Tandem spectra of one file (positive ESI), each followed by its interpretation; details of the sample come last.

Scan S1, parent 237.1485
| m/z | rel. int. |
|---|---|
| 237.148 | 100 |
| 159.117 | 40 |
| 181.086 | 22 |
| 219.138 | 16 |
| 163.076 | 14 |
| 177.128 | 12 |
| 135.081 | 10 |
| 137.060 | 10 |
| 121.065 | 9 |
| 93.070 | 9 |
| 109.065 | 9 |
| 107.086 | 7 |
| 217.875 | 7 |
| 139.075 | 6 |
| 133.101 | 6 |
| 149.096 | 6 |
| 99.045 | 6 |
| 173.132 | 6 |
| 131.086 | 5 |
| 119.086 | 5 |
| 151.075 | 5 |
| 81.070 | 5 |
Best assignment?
Ion C14H21O3+, likely [M+H]+ of C14H20O3; structure open. RT = 355 s.
Peak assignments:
81.070 = C6H9+
93.070 = C7H9+
99.045 = C5H7O2+
107.086 = C8H11+
109.065 = C7H9O+
119.086 = C9H11+
121.065 = C8H9O+
131.086 = C10H11+
133.101 = C10H13+
135.081 = C9H11O+
137.060 = C8H9O2+
139.075 = C8H11O2+
149.096 = C10H13O+
151.075 = C9H11O2+
159.117 = C12H15+
163.076 = C10H11O2+
173.132 = C13H17+
177.128 = C12H17O+
181.086 = C10H13O3+
219.138 = C14H19O2+
237.148 = precursor

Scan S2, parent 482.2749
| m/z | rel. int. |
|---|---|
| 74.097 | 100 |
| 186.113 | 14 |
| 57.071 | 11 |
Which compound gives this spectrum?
Candidate ion formulas, none certain: C25H40NO8+ 0.79. Assuming C25H40NO8+: peaks explained: 186.113 C9H16NO3+, 57.071 C4H9+. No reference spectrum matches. RT = 356 s

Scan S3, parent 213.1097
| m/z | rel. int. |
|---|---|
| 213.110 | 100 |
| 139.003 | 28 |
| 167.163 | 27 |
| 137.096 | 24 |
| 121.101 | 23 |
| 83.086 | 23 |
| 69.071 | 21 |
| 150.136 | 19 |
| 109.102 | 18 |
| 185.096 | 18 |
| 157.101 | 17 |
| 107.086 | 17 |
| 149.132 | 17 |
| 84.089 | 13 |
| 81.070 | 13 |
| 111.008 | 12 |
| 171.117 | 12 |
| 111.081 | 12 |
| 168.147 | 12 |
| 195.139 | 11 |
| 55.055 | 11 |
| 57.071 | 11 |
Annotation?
Composition C9H18NaO4+; not identified further. This ion alone may not settle the call. RT = 360 s

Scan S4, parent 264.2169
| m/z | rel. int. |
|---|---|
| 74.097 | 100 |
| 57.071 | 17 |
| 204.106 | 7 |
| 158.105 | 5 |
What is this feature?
Ion formula probably C13H30NO4+. RT = 360 s.
Peak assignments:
57.071 = C4H9+
74.097 = C4H12N+

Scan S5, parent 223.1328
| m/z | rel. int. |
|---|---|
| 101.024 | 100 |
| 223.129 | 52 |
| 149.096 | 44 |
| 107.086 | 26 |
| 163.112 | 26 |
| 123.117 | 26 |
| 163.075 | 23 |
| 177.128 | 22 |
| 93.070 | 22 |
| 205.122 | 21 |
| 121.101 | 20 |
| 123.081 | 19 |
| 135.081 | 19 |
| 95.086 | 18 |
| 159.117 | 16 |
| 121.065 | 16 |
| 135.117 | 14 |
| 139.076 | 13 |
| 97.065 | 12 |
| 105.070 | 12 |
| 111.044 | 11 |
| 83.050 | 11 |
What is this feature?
Mass differences fit H2O to 205.122, CH2O2 to 177.128, C2H4O2 to 163.112, CH2O2 + H2O to 159.117. Small ions: 163.112 C11H15O+, 159.117 C12H15+, 135.117 C10H15+, 135.081 C9H11O+, 123.117 C9H15+, 123.081 C8H11O+, 121.101 C9H13+, 121.065 C8H9O+, 111.044 C6H7O2+, 107.086 C8H11+, 105.070 C8H9+, 101.024 C4H5O3+, 97.065 C6H9O+, 95.086 C7H11+, 93.070 C7H9+, 83.050 C5H7O+. No confident formula. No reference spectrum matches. RT = 360 s

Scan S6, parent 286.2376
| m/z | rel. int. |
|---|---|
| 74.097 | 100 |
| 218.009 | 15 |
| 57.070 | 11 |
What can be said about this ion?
Ion C16H32NO3+, likely [M+H]+ of C16H31NO3; structure open. RT = 361 s.
Peak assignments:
57.070 = C4H9+
74.097 = C4H12N+

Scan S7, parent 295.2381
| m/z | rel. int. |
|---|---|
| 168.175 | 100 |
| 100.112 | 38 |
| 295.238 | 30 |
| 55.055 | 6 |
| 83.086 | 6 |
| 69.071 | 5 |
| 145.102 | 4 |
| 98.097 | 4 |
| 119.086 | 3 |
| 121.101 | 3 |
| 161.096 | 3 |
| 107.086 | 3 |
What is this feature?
Ion C17H31N2O2+, likely [M+H]+ of C17H30N2O2; structure open. RT = 363 s.
Peak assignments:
55.055 = C4H7+
69.071 = C5H9+
83.086 = C6H11+
98.097 = C6H12N+
100.112 = C6H14N+
145.102 = C11H13+
168.175 = C11H22N+
295.238 = precursor

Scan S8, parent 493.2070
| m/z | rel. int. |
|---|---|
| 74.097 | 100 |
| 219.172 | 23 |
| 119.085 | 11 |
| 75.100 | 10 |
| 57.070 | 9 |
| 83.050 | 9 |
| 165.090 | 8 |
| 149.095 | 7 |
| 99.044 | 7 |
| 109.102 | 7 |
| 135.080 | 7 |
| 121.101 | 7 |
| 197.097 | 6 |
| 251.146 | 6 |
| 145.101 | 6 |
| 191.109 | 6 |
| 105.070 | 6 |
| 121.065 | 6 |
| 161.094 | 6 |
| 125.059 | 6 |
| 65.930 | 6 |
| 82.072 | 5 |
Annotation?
Small ions: 121.101 C9H13+, 121.065 C8H9O+, 109.102 C8H13+, 105.070 C8H9+, 83.050 C5H7O+, 74.097 C4H12N+, 57.070 C4H9+. No confident formula. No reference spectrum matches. RT = 366 s

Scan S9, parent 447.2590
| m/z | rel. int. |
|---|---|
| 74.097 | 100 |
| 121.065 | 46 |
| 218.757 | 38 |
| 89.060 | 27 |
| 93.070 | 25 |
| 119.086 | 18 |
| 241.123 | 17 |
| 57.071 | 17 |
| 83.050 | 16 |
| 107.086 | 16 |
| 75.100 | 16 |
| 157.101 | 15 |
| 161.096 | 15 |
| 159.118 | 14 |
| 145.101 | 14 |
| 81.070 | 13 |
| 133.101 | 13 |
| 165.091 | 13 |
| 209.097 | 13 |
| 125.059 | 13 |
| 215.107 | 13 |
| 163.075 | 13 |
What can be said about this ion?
Ion C22H39O9+, likely [M+H]+ of C22H38O9; structure open. This scan alone may not settle the call. RT = 369 s.
Peak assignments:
57.071 = C4H9+
81.070 = C6H9+
83.050 = C5H7O+
89.060 = C4H9O2+
93.070 = C7H9+
107.086 = C8H11+
119.086 = C9H11+
121.065 = C8H9O+
133.101 = C10H13+
145.101 = C11H13+
157.101 = C12H13+
159.118 = C12H15+
161.096 = C11H13O+
165.091 = C10H13O2+
209.097 = C15H13O+
215.107 = C14H15O2+
241.123 = C16H17O2+
Chance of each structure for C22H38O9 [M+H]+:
OCCOCCOCCOCCOCCOCCOCCOCCOc1ccccc1: 0.22
none of these: 0.78

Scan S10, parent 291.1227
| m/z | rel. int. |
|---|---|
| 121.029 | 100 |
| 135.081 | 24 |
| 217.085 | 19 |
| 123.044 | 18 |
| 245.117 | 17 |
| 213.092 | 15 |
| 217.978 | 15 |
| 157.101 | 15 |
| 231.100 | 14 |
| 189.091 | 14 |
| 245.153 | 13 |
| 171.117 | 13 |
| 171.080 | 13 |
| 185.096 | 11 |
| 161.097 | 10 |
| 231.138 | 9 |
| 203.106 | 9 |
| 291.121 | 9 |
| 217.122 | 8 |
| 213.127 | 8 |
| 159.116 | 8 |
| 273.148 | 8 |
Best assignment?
Ion C16H19O5+, likely [M+H]+ of C16H18O5; structure open. RT = 373 s.
Peak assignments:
121.029 = C7H5O2+
123.044 = C7H7O2+
135.081 = C9H11O+
157.101 = C12H13+
159.116 = C12H15+
161.097 = C11H13O+
171.080 = C12H11O+
171.117 = C13H15+
185.096 = C13H13O+
189.091 = C12H13O2+
213.092 = C14H13O2+
217.122 = C14H17O2+
245.117 = C15H17O3+
291.121 = precursor

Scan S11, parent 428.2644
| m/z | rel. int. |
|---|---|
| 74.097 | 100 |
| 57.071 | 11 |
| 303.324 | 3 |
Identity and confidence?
Ion formula probably C22H38NO7+. RT = 377 s.
Peak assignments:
57.071 = C4H9+
74.097 = C4H12N+

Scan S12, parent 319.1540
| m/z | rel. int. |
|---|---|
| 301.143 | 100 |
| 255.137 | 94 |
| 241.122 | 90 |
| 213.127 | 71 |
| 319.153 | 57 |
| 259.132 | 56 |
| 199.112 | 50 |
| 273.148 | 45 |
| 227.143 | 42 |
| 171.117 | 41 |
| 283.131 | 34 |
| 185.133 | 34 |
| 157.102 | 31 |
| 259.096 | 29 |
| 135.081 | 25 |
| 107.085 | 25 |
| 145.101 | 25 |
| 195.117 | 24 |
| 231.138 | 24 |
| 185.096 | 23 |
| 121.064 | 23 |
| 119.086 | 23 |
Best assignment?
Mass differences fit H2O to 301.143, C2H4O2 to 259.132, C6H10O5 to 157.102. Small ions: 157.102 C12H13+, 145.101 C11H13+, 135.081 C9H11O+, 119.086 C9H11+, 107.085 C8H11+. No confident formula. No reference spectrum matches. RT = 379 s

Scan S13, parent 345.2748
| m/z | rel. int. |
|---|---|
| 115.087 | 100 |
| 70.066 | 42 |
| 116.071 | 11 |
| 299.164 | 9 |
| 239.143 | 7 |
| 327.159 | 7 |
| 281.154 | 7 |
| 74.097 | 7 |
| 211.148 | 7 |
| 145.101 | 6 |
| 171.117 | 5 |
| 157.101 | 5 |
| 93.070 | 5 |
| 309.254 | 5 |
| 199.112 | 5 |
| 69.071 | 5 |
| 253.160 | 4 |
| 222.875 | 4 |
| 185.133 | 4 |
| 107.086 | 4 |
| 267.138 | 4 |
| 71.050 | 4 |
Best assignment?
[M+H]+ of C18H36N2O4; probably 3-hydroxytridecanoyl ornithine, CCCCCCCCCCC(O)CC(=O)NC(CCCN)C(=O)O or a near isomer. RT = 382 s.
Peak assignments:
69.071 = C5H9+
70.066 = C4H8N+
71.050 = C4H7O+
74.097 = C4H12N+
93.070 = C7H9+
107.086 = C8H11+
115.087 = C5H11N2O+
116.071 = C5H10NO2+
145.101 = C11H13+
157.101 = C12H13+
171.117 = C13H15+
185.133 = C14H17+
309.254 = C18H33N2O2+
Chance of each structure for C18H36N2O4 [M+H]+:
3-hydroxytridecanoyl ornithine, CCCCCCCCCCC(O)CC(=O)NC(CCCN)C(=O)O: 0.27
none of these: 0.73

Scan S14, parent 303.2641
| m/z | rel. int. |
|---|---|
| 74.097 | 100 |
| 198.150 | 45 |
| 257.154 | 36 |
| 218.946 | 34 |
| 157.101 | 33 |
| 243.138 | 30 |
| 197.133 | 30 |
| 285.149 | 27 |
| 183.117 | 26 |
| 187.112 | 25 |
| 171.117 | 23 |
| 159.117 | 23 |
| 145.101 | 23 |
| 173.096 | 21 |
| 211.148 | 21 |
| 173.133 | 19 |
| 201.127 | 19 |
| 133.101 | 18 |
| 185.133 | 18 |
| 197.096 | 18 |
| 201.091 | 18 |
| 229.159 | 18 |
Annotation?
Ion formula probably C16H35N2O3+. This ion alone may not settle the call. Much of the strong signal is not assigned to this ion. RT = 384 s

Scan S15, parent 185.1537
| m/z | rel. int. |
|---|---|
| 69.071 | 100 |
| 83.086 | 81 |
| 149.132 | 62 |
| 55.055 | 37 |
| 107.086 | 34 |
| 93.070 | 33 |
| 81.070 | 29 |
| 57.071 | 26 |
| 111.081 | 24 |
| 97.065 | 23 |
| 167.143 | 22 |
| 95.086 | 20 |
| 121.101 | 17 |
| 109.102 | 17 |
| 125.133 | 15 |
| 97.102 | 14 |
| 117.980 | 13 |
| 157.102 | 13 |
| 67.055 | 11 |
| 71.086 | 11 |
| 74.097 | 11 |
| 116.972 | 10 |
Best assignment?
[M+H]+ of C11H20O2; probably delta-Undecalactone, CCCCCCC1CCCC(=O)O1 or a near isomer. RT = 387 s.
Peak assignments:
55.055 = C4H7+
57.071 = C4H9+
67.055 = C5H7+
69.071 = C5H9+
71.086 = C5H11+
81.070 = C6H9+
83.086 = C6H11+
93.070 = C7H9+
95.086 = C7H11+
97.065 = C6H9O+
97.102 = C7H13+
107.086 = C8H11+
109.102 = C8H13+
111.081 = C7H11O+
121.101 = C9H13+
125.133 = C9H17+
149.132 = C11H17+
167.143 = C11H19O+
Chance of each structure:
delta-Undecalactone, CCCCCCC1CCCC(=O)O1 as [M+H]+: 0.31
11-hydroxyundecanoic acid, O=C(O)CCCCCCCCCCO as [M+H-H2O]+: 0.06
CCCCCCC1(C)CCC(=O)O1 as [M+H]+: 0.04
none of these: 0.59

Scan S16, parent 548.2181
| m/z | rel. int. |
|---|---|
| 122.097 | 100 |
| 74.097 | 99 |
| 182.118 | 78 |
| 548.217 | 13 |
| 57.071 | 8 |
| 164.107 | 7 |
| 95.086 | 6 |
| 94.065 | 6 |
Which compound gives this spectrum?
Candidate ion formulas, none certain: C20H38NO16+ 0.69; C33H30N3O5+ 0.17; C24H40NO9P2+ 0.12. Assuming C20H38NO16+: fragment formulas: 182.118 C10H16NO2+, 164.107 C10H14NO+, 122.097 C8H12N+, 95.086 C7H11+, 94.065 C6H8N+, 74.097 C4H12N+, 57.071 C4H9+. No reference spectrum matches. RT = 388 s

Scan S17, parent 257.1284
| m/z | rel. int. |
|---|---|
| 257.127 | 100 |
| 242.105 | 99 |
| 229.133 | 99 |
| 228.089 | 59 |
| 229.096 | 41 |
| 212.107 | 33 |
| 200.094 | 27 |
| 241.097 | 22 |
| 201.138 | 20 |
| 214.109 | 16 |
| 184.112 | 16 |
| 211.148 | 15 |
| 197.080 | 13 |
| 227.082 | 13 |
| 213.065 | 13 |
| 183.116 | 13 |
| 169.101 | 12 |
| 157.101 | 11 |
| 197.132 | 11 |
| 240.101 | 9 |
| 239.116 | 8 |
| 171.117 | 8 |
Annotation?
Mass differences fit CH3NO to 212.107. No confident formula. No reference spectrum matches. RT = 398 s

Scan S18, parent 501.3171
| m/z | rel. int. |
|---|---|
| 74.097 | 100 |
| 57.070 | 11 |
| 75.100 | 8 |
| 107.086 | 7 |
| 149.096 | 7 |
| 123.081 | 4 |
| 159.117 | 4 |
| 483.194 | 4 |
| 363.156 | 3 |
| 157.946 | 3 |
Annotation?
Candidate ion formulas, none certain: C25H45N2O8+ 0.66. Assuming C25H45N2O8+: peaks explained: 149.096 C10H13O+, 123.081 C8H11O+, 107.086 C8H11+, 74.097 C4H12N+, 57.070 C4H9+. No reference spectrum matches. RT = 399 s

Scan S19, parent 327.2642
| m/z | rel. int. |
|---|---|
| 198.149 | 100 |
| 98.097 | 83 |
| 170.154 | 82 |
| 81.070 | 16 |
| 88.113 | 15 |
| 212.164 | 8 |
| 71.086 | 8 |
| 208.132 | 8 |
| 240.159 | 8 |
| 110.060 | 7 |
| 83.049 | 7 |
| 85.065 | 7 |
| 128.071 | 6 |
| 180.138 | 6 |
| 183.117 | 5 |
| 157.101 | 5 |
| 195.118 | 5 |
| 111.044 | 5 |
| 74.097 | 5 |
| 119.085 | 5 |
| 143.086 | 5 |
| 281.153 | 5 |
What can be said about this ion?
Ion C18H35N2O3+, likely [M+H]+ of C18H34N2O3; structure open. RT = 404 s.
Peak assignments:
71.086 = C5H11+
74.097 = C4H12N+
81.070 = C6H9+
83.049 = C5H7O+
85.065 = C5H9O+
88.113 = C5H14N+
98.097 = C6H12N+
110.060 = C6H8NO+
111.044 = C6H7O2+
119.085 = C9H11+
128.071 = C6H10NO2+
143.086 = C11H11+
157.101 = C12H13+
170.154 = C10H20NO+
180.138 = C11H18NO+
198.149 = C11H20NO2+
212.164 = C12H22NO2+
240.159 = C13H22NO3+

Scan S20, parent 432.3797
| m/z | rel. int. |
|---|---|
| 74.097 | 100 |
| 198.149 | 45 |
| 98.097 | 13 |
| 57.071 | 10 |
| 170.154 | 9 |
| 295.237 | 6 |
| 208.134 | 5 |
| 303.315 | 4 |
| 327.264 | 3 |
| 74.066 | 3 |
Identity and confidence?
Candidate ion formulas, none certain: C23H50N3O4+ 0.75. Assuming C23H50N3O4+: fragment formulas: 208.134 C12H18NO2+, 198.149 C11H20NO2+, 170.154 C10H20NO+, 98.097 C6H12N+, 74.097 C4H12N+, 57.071 C4H9+. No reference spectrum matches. RT = 405 s

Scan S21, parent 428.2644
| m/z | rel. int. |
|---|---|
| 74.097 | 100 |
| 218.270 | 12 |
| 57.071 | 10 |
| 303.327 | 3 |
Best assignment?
Ion formula probably C22H38NO7+. RT = 411 s.
Peak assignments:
57.071 = C4H9+
74.097 = C4H12N+

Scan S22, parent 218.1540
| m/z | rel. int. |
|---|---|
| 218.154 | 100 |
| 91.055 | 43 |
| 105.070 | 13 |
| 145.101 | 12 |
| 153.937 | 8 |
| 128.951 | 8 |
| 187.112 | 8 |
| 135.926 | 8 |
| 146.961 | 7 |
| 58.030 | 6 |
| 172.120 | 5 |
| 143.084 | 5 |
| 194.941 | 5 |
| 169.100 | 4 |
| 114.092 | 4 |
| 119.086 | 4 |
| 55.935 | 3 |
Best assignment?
Ion C14H20NO+, likely [M+H]+ of C14H19NO; structure open. RT = 412 s.
Peak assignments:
58.030 = C2H4NO+
91.055 = C7H7+
105.070 = C8H9+
114.092 = C6H12NO+
119.086 = C9H11+
145.101 = C11H13+
187.112 = C13H15O+
218.154 = precursor

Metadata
Source given for the study: environmental samples
Instrument: Q Exactive
Method: LC-MS/MS positive mode, Q Exactive
Material: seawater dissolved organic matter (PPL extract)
Setting: shipboard incubation experiment
Title: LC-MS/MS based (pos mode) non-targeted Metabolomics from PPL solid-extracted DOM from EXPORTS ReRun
